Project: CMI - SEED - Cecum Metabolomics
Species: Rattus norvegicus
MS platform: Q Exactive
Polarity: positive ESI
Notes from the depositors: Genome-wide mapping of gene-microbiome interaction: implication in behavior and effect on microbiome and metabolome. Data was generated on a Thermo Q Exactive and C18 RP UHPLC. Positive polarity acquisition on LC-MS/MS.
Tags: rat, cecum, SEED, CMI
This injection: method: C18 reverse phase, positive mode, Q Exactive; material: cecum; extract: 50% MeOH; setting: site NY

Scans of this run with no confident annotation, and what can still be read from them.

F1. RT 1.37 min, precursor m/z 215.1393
70.0654 999 C4H8N+
71.0693 40
72.0809 55 C4H10N+
84.9599 215
101.0192 37
157.0259 190
158.9283 99
176.9387 183
180.9920 45
215.1393 278 precursor
Call: Likely formula C10H18N2O3 ([M+H]+, ion C10H19N2O3+). A better scan would help confirm this.
Chance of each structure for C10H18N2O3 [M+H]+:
  H-Pro-Val-OH, CC(C)C(NC(=O)C1CCCN1)C(=O)O (0.21)
  other (0.79)

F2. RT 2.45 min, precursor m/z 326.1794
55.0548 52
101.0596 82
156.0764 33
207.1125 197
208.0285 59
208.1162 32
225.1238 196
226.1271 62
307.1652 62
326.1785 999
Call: Ion formula probably C16H25N2O5+. What was isolated is the M+1 isotope of that ion.

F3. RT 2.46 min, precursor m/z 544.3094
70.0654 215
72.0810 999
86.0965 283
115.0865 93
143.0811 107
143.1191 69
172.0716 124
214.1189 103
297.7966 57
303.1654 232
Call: Fragments with one fitting formula: 172.0716 C6H10N3O3+, 143.0811 C6H11N2O2+, 115.0865 C5H11N2O+, 86.0965 C5H12N+, 72.0810 C4H10N+, 70.0654 C4H8N+. Commonly read as 86.0965 (leucine or isoleucine immonium), 70.0654 (proline immonium), though other structures fit.

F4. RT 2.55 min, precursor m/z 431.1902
70.0655 349 C4H8N+
72.0809 109 C4H10N+
84.0810 73 C5H10N+
86.0965 999 C5H12N+
129.1025 80 C6H13N2O+
136.0764 105 C8H10NO+
143.1179 75 C7H15N2O+
183.1124 92 C9H15N2O2+
201.1234 94 C9H17N2O3+
431.1901 675 precursor
Call: Likely formula C19H28N4O6 ([M+Na]+, ion C19H28N4NaO6+). Another ion of the same compound would help confirm this.

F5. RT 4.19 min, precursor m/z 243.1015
71.0695 30
105.0700 132 C8H9+
107.0490 443 C7H7O+ hydroxybenzyl
123.0441 678 C7H7O2+
133.0648 999 C9H9O+
149.0608 37
170.0601 53
202.0327 95
216.0480 603
243.1010 41 precursor
Call: Likely Equol, Oc1ccc(C2COc3cc(O)ccc3C2)cc1 (C15H14O3, [M+H]+). Likely class: Isoflavonoids.
Chance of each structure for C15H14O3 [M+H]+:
  Equol, Oc1ccc(C2COc3cc(O)ccc3C2)cc1 (0.88)
  other (0.12)

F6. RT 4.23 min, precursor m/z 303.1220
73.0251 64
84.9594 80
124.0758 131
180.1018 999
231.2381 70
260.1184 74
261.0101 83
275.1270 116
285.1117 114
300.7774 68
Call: Ranked ion formulas (unconfirmed): C11H20N4O4P+ (52% of fragment height). Mass differences fit H2O to 285.1117, CO to 275.1270. Fragments with one fitting formula: 124.0758 C7H10NO+.

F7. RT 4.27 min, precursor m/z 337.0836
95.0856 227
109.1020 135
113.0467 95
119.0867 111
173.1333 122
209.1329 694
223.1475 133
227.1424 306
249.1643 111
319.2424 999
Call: Composition C18H18KO4+; not identified further. Another ion of the same compound would help confirm this.

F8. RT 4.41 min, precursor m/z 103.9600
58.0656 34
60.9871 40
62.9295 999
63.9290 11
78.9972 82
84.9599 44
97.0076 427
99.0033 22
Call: Likely inorganic or metal-containing ion.

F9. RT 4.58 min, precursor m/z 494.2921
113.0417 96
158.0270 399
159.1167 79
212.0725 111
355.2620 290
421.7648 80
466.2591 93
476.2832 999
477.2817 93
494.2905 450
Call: Mass differences fit H2O to 476.2832. Fragments with one fitting formula: 159.1167 C12H15+.

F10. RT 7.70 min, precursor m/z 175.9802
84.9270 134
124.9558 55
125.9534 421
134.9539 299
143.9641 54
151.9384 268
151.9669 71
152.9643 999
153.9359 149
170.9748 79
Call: Likely inorganic or metal-containing ion.

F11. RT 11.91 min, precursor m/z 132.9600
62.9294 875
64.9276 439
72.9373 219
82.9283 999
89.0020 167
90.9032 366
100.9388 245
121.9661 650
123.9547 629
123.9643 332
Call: Likely inorganic or metal-containing ion.

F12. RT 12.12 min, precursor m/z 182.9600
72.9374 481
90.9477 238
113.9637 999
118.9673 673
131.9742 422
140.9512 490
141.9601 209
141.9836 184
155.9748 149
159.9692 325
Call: Likely inorganic or metal-containing ion.
